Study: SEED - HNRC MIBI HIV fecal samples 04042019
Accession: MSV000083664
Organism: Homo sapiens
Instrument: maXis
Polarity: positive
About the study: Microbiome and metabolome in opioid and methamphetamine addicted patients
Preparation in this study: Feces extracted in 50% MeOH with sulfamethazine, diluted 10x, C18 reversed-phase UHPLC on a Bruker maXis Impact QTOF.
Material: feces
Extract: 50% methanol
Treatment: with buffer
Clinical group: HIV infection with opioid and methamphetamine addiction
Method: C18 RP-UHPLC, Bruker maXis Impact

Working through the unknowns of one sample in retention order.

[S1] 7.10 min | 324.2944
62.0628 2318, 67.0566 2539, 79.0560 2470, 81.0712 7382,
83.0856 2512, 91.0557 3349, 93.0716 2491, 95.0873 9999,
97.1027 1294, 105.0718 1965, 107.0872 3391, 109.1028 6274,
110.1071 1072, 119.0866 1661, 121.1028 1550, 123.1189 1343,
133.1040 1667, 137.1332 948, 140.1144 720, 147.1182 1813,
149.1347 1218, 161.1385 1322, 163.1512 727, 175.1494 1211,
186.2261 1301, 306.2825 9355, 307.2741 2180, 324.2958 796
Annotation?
Losses from the precursor: H2O to 306.2825. By mass alone: 121.1028 C9H13+, 119.0866 C9H11+, 109.1028 C8H13+, 107.0872 C8H11+, 97.1027 C7H13+, 91.0557 C7H7+, 83.0856 C6H11+, 81.0712 C6H9+. No formula scored well. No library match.

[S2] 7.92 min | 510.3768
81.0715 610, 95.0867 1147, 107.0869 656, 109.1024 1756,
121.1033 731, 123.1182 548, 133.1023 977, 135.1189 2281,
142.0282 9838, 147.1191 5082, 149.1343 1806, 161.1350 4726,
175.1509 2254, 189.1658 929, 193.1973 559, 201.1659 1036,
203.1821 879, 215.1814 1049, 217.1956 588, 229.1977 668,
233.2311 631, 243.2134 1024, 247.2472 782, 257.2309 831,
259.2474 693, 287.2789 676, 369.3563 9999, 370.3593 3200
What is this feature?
Composition C29H53NO4P+; not identified further.

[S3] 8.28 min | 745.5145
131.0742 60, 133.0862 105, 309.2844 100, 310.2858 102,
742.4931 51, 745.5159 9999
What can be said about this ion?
Best ion formula, uncertain: C40H73O12+. A better scan would help confirm this.

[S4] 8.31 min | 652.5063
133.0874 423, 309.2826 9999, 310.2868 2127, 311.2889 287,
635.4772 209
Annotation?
Composition C34H70NO10+; not identified further. Much of the strong signal is not assigned to this ion.

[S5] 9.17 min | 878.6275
164.9210 289, 247.2450 471, 252.2708 1612 <C17H34N+>, 264.2711 9999 <C18H34N+>,
265.2752 1910, 266.2857 234, 272.2649 781, 282.2825 1399,
283.2848 271, 506.4993 1810, 507.5046 832, 518.4969 5556 <C34H64NO2+>,
519.5002 2590, 520.5125 813 <C34H66NO2+>, 536.4290 225, 536.5086 7280 <C34H66NO3+>,
537.5121 2773, 538.5139 413, 698.5596 246, 699.5643 236,
860.6169 1272 <C46H86NO13+>, 861.6243 816, 862.6135 268
Annotation?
Tentatively the lipid Hex2Cer 34:1;O3 (C46H87NO14, [M+H]+).

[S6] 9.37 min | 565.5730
164.9239 426, 184.8920 368, 281.2962 1355 <C18H37N2+>, 282.2828 8578,
283.2854 2048, 299.3073 1949 <C18H39N2O+>, 300.3202 431, 301.3239 262,
309.3319 1504, 310.3132 9999 <C20H40NO+>, 311.2801 221, 311.3172 2030,
327.3391 2580 <C20H43N2O+>, 328.3399 641, 547.4657 244, 565.5684 641 <precursor>
Best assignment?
Tentatively N-[2-(hexadecanoylamino)ethyl]octadecanamide, CCCCCCCCCCCCCCCCCC(=O)NCCNC(=O)CCCCCCCCCCCCCCC or a related isomer (C36H72N2O2, [M+H]+). A better scan would help confirm this.
Chance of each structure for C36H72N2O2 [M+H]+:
  N-[2-(hexadecanoylamino)ethyl]octadecanamide, CCCCCCCCCCCCCCCCCC(=O)NCCNC(=O)CCCCCCCCCCCCCCC (68%)
  something else (32%)

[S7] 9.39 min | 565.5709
142.9398 609, 281.2968 1431 <C18H37N2+>, 282.2823 9999 <C18H36NO+>, 283.2856 1738,
284.2927 402, 299.3086 2020 <C18H39N2O+>, 300.3083 632, 309.3295 2109 <C20H41N2+>,
310.3127 9066 <C20H40NO+>, 311.3186 2242, 312.3150 209, 327.3382 2248 <C20H43N2O+>,
328.3473 429, 565.5702 762 <precursor>
Which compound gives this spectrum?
Likely N-[2-(hexadecanoylamino)ethyl]octadecanamide, CCCCCCCCCCCCCCCCCC(=O)NCCNC(=O)CCCCCCCCCCCCCCC or a close isomer (C36H72N2O2, [M+H]+). Class: Fatty Acyls.
Chance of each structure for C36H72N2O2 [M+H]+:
  N-[2-(hexadecanoylamino)ethyl]octadecanamide, CCCCCCCCCCCCCCCCCC(=O)NCCNC(=O)CCCCCCCCCCCCCCC (73%)
  something else (27%)

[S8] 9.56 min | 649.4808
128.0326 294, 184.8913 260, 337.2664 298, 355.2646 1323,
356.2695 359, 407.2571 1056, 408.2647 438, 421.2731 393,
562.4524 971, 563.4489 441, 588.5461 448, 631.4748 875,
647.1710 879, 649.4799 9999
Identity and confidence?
Composition C35H66N2NaO7+; not identified further. A better scan would help confirm this.

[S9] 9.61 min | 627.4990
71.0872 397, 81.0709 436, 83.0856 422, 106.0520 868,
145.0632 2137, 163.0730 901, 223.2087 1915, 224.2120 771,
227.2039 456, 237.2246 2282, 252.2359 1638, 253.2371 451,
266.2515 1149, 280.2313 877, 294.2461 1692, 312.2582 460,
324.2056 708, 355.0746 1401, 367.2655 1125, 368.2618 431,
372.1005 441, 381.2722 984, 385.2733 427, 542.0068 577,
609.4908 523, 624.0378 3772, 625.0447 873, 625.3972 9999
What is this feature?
Composition C35H67N2O7+; not identified further. A better scan would help confirm this. Much of the strong signal is not assigned to this ion.

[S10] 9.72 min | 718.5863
266.2841 1315 <C18H36N+>, 267.2897 305, 272.2631 1027, 284.2973 2240 <C18H38NO+>,
285.3011 1238, 302.3077 392, 323.2701 316, 341.2845 701 <C24H37O+>,
416.3197 835, 417.3217 340, 520.5194 978, 521.5115 263,
538.5227 9999 <C34H68NO3+>, 539.5286 3134, 540.5309 572, 556.5384 2232,
557.5393 1598, 558.5446 263, 603.4396 593
Identity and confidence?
Likely the lipid HexCer 34:0;O3 (C40H79NO9, [M+H]+).

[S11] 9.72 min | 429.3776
90.9766 360, 137.0969 773 <C9H13O+>, 139.0758 390, 149.0959 1140 <C10H13O+>,
158.0811 379, 159.1193 694, 163.1141 1620, 164.1141 536,
165.0921 9999 <C10H13O2+>, 166.0965 1129, 175.1128 371, 177.0920 2802 <C11H13O2+>,
177.1308 465, 179.1080 848 <C11H15O2+>, 180.1135 401, 184.8912 897,
189.1307 371, 191.1093 1444, 192.1098 371, 201.1253 458,
205.1241 2003 <C13H17O2+>, 206.1291 386, 207.0304 368, 219.1413 724,
233.1520 405, 244.8497 349, 427.3044 547, 429.3766 2021 <precursor>
Best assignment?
Best ion formula, uncertain: C29H49O2+. Class: Prenol lipids. A better scan would help confirm this.
Chance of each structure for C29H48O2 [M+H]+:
  C=C(C)CCCC(C)CCCC(C)CCCC1(C)CCc2c(C)c(O)c(C)c(C)c2O1 (30%)
  C=C(C)C(CCC(C)CCCC(C)C)CCC1(C)CCc2c(C)c(O)c(C)c(C)c2O1 (3%)
  something else (67%)

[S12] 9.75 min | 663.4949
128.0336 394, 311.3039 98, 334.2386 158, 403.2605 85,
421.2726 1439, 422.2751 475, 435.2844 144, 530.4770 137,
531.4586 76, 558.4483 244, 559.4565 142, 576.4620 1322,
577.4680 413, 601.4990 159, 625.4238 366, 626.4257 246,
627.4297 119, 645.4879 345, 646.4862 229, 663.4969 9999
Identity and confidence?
Composition C36H68N2NaO7+; not identified further.

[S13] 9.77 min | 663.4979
110.0216 53 <C3H5NNaO2+>, 128.0330 279 <C3H7NNaO3+>, 184.8892 93, 198.8633 69,
284.8179 53, 334.2374 284, 335.2423 65, 403.2594 131 <C21H36N2NaO4+>,
404.2621 62, 421.2714 1246 <C21H38N2NaO5+>, 422.2757 247, 435.2843 307 <C22H40N2NaO5+>,
439.2791 55, 514.4707 51, 530.4575 104, 558.4529 162,
576.4656 1148, 577.4686 469, 578.4755 133, 579.4681 54 <C35H63O6+>,
601.4944 136 <C35H66N2NaO4+>, 602.5024 97, 625.4154 155, 627.4500 50,
645.4899 442, 646.4940 105, 647.4886 69, 663.4959 9999 <precursor>
Identity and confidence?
Tentatively Topostin D (D640), CCCCCCCCCCCCCC(CC(=O)NCC(=O)NC(CO)C(=O)O)OC(=O)CCCCCCCCCCCC(C)C or a related isomer (C36H68N2O7, [M+Na]+). Class: Carboxylic acids and derivatives.
Chance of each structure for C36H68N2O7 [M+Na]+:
  CC(C)CCCCCCCCCCCC(=O)OC(CCCCCCCCCCC(C)C)CC(=O)NCC(=O)NC(CO)C(=O)O (30%)
  Topostin D (D640), CCCCCCCCCCCCCC(CC(=O)NCC(=O)NC(CO)C(=O)O)OC(=O)CCCCCCCCCCCC(C)C (11%)
  NAGlySer 15:0/16:0, CCCCCCCCCCCCCCC(=O)OC(CCCCCCCC)CCCCCCC(=O)NCC(=O)NC(CO)C(=O)O (4%)
  CC(C)CCCCCCCCCCCC(CC(=O)NCC(=O)NC(CO)C(=O)O)OC(=O)CCCCCCCCCCC(C)C (in silico) (3%)
  something else (52%)

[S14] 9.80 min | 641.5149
106.0504 2455 <C3H8NO3+>, 111.1181 424 <C8H15+>, 121.1004 383, 123.1173 493 <C9H15+>,
125.1352 344, 135.1166 432 <C10H15+>, 145.0621 5483 <C5H9N2O3+>, 146.0647 496,
149.1324 365, 163.0743 992, 219.2141 796, 237.2232 9999 <C16H29O+>,
238.2270 1881, 266.2492 4809 <C17H32NO+>, 267.2551 933, 280.2613 349,
282.2450 388, 294.2463 7397, 295.2481 1644, 312.2571 2588 <C21H32N2+•>,
313.2544 537 <C22H33O+>, 330.2667 493 <C18H36NO4+>, 381.2785 3264 <C21H37N2O4+>, 382.2846 843,
399.2897 3332 <C21H39N2O5+>, 400.2912 542, 605.4536 419, 623.5010 1012 <C36H67N2O6+>
Annotation?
Ion C36H69N2O7+, likely [M+H]+ of C36H68N2O7; structure open. A better scan would help confirm this.
Chance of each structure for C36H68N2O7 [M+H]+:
  Topostin D (D640), CCCCCCCCCCCCCC(CC(=O)NCC(=O)NC(CO)C(=O)O)OC(=O)CCCCCCCCCCCC(C)C (15%)
  CC(C)CCCCCCCCCCCC(=O)OC(CCCCCCCCCCC(C)C)CC(=O)NCC(=O)NC(CO)C(=O)O (14%)
  NAGlySer 15:0/16:0, CCCCCCCCCCCCCCC(=O)OC(CCCCCCCC)CCCCCCC(=O)NCC(=O)NC(CO)C(=O)O (9%)
  something else (62%)

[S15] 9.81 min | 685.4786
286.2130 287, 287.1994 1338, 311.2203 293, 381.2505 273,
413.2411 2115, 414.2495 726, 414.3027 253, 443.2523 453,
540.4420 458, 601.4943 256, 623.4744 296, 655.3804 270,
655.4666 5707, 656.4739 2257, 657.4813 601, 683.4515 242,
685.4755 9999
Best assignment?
Losses from the precursor: CO to 657.4813, CH2O to 655.4666. No formula scored well. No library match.

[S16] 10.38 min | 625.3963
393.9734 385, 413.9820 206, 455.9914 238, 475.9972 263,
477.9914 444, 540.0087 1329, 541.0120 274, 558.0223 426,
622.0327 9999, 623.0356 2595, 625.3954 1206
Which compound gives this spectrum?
Composition C32H58NaO10+; not identified further. Another ion of the same compound would help confirm this. Much of the strong signal is not assigned to this ion.

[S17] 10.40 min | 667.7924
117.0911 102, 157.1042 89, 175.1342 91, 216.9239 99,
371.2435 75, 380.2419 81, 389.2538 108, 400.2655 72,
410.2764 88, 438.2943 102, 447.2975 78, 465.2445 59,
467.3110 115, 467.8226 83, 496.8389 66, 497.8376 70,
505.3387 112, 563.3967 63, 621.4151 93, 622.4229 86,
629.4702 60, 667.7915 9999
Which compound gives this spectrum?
Likely inorganic or metal-containing ion. A better scan would help confirm this.

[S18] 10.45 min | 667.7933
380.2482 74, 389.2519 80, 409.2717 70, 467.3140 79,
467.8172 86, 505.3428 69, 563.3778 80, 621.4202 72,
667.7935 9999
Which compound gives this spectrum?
Likely inorganic or metal-containing ion. A better scan would help confirm this.

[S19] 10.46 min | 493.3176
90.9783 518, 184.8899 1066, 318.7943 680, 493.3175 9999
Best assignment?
Best ion formula, uncertain: C26H46NaO7+. Another ion of the same compound would help confirm this.
